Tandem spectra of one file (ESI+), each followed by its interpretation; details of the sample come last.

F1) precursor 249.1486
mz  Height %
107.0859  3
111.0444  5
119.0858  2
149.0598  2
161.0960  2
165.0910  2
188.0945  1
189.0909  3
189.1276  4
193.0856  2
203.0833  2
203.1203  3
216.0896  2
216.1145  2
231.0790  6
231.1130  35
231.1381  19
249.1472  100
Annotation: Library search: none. Formula: undetermined. Losses from the precursor: H2O to 231.1381, C2H4O2 to 189.1276. Low-mass fragments fit 111.0444 C6H7O2+, 107.0859 C8H11+. tR 190 s.

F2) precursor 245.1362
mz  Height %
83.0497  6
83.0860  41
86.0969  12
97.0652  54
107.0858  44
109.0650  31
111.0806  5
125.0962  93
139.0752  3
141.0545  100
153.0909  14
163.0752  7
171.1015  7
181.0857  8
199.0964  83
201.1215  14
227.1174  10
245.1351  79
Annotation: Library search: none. Formula: undetermined. Low-mass fragments fit 171.1015 C9H15O3+, 107.0858 C8H11+, 86.0969 C5H12N+, 83.0860 C6H11+. tR 192 s.

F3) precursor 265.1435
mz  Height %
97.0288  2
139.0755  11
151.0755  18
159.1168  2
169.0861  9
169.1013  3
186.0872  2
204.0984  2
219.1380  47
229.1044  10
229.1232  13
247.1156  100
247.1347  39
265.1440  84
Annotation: Likely formula C15H20O4 ([M+H]+, ion C15H21O4+). tR 198 s.

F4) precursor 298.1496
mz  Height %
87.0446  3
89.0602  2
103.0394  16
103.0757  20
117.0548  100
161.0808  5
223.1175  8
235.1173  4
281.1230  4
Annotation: Tentatively COC(=O)COCCOCCOCCOCC(=O)O (C11H20O8, [M+NH4]+). Likely class: Carboxylic acids and derivatives. Estimated probability 0.57. tR 205 s.
Peaks: 103.0394 C4H7O3+ (C7H17NO5 lost) | 103.0757 C5H11O2+ (C6H13NO6 lost) | 117.0548 C5H9O3+ (C6H15NO5 lost) | 161.0808 C7H13O4+ (C4H11NO4 lost) | 223.1175 C9H19O6+ (C2H5NO2 lost) | 235.1173 C10H19O6+ (CH5NO2 lost) | 281.1230 C11H21O8+ (NH3 lost)
Structure candidates for C11H20O8 [M+NH4]+, most likely first: COC(=O)COCCOCCOCCOCC(=O)O, p=57% | other, p=43%

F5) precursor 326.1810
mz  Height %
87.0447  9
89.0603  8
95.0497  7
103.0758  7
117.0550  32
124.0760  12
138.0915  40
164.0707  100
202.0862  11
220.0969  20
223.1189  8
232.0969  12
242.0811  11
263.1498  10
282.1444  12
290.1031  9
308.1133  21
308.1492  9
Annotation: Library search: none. Formula candidates: C13H28NO8+ 0.47. Low-mass fragments fit 124.0760 C7H10NO+, 117.0550 C5H9O3+, 103.0758 C5H11O2+, 95.0497 C6H7O+. tR 208 s.

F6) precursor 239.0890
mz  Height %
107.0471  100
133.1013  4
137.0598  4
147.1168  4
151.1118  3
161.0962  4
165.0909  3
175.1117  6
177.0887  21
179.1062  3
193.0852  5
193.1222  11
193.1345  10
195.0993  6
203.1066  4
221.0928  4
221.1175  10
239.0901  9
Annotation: Likely formula C10H16O5 ([M+Na]+, ion C10H16NaO5+). Estimated probability 0.81. tR 212 s.
Peaks: 107.0471 C5H8NaO+ (C5H8O4 lost) | 137.0598 C8H9O2+ (C2H7NaO3 lost) | 177.0887 C9H14NaO2+ (CH2O3 lost) | 195.0993 C9H16NaO3+ (CO2 lost) | 239.0901 precursor

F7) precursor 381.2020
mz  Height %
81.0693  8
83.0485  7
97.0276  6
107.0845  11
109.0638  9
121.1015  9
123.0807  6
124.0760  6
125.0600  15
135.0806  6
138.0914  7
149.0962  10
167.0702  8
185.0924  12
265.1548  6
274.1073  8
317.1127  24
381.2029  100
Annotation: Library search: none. Formula: undetermined. Low-mass fragments fit 138.0914 C8H12NO+, 125.0600 C7H9O2+, 124.0760 C7H10NO+. tR 213 s.

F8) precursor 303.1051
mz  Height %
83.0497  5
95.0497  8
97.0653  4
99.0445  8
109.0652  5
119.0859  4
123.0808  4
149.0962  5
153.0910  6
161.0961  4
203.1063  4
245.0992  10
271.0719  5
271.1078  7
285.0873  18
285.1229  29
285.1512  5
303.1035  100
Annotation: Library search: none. Formula: undetermined. Low-mass fragments fit 119.0859 C9H11+, 109.0652 C7H9O+, 99.0445 C5H7O2+, 97.0653 C6H9O+, 95.0497 C6H7O+. tR 214 s.

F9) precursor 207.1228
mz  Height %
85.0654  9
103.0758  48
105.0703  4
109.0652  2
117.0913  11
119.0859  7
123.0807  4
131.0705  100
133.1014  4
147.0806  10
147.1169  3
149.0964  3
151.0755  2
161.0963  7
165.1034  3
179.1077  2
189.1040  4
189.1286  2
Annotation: Best ion formula, uncertain: C9H19O5+. Estimated probability 0.79. tR 215 s.
Peaks: 85.0654 C5H9O+ (C4H10O4 lost) | 103.0758 C5H11O2+ (C4H8O3 lost) | 105.0703 C8H9+ (CH10O5 lost) | 117.0913 C6H13O2+ (C3H6O3 lost) | 131.0705 C6H11O3+ (C3H8O2 lost)
Structure candidates for C9H18O5 [M+H]+, most likely first: 2-(2-hydroxypropoxy)propyl 2-hydroxypropanoate, CC(O)COC(C)COC(=O)C(C)O, p=13% | CC(O)COCC(C)OC(=O)C(C)O (in silico), p=5% | other, p=82%

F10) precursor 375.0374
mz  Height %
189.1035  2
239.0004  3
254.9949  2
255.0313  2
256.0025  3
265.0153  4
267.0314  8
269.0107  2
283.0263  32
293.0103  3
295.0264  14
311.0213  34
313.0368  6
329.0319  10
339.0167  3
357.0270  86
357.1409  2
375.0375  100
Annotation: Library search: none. Formula: undetermined. Losses from the precursor: H2O to 357.0270, CH2O2 to 329.0319, CH2O2 + H2O to 311.0213. tR 220 s.

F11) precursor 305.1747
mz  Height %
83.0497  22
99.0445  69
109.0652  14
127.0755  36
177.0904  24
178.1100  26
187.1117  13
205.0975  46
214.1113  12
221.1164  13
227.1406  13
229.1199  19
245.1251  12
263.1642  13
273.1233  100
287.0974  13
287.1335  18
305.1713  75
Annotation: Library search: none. Formula: undetermined. Losses from the precursor: C2H2O to 263.1642, C3H9NO2 to 214.1113. Low-mass fragments fit 127.0755 C7H11O2+, 109.0652 C7H9O+, 99.0445 C5H7O2+. tR 223 s.

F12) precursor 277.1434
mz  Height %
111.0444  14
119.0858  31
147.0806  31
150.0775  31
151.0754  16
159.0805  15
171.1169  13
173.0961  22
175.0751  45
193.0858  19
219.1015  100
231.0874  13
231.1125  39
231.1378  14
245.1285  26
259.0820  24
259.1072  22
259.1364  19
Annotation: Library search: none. Formula: undetermined. Losses from the precursor: CH2O2 to 231.1378. Low-mass fragments fit 171.1169 C13H15+, 151.0754 C9H11O2+, 119.0858 C9H11+, 111.0444 C6H7O2+. tR 224 s.

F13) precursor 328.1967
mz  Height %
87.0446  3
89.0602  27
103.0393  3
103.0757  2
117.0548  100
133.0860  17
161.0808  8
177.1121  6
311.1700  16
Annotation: Likely COC(=O)COCCOCCOCCOCCOCCO (C13H26O8, [M+NH4]+). Estimated probability 0.73. tR 226 s.
Peaks: 89.0602 C4H9O2+ (piece *CCOCCO) | 117.0548 C5H9O3+ | 161.0808 C7H13O4+ (C6H17NO4 lost) | 177.1121 C8H17O4+ (piece *CCOCCOCCOCCO) | 311.1700 C13H27O8+ (NH3 lost)
Structure candidates for C13H26O8 [M+NH4]+, most likely first: COC(=O)COCCOCCOCCOCCOCCO, p=73% | other, p=27%

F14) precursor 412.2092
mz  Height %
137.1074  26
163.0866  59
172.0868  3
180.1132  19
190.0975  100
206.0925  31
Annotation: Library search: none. Formula candidates: C20H26N7O3+ 0.32. Low-mass fragments fit 137.1074 C8H13N2+. tR 226 s.

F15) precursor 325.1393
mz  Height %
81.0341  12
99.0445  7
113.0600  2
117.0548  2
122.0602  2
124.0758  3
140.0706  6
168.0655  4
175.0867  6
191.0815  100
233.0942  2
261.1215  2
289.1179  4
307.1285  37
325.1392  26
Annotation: Likely Quinoxalinedione + 2Methyl +, Cc1cc2[nH]c(=O)c(=O)n(CC(O)C(O)C(O)CO)c2cc1C (C15H20N2O6, [M+H]+). Likely class: Diazanaphthalenes. Estimated probability 0.82. tR 227 s.
Peaks: 81.0341 C5H5O+ | 99.0445 C5H7O2+ | 140.0706 C7H10NO2+ (C8H11NO4 lost) | 168.0655 C8H10NO3+ (C7H11NO3 lost) | 175.0867 C10H11N2O+ (C5H10O5 lost) | 191.0815 C10H11N2O2+ (piece *n1c(=O)c(=O)[nH]c2cc(C)c(C)cc21) | 289.1179 C15H17N2O4+ (2 H2O lost) | 307.1285 C15H19N2O5+ (H2O lost) | 325.1392 precursor
Structure candidates for C15H20N2O6 [M+H]+, most likely first: Quinoxalinedione + 2Methyl +, Cc1cc2[nH]c(=O)c(=O)n(CC(O)C(O)C(O)CO)c2cc1C, p=82% | other, p=18%

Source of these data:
Study organism: Bacillariophyta
MS platform: Q Exactive
Preparation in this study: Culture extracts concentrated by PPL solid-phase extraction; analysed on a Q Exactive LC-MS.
Study design: The design appears to include several culture groups (coded 1, 2 and C) with blanks and a pooled QC.
Sample: extract: PPL solid-phase extraction
Dataset: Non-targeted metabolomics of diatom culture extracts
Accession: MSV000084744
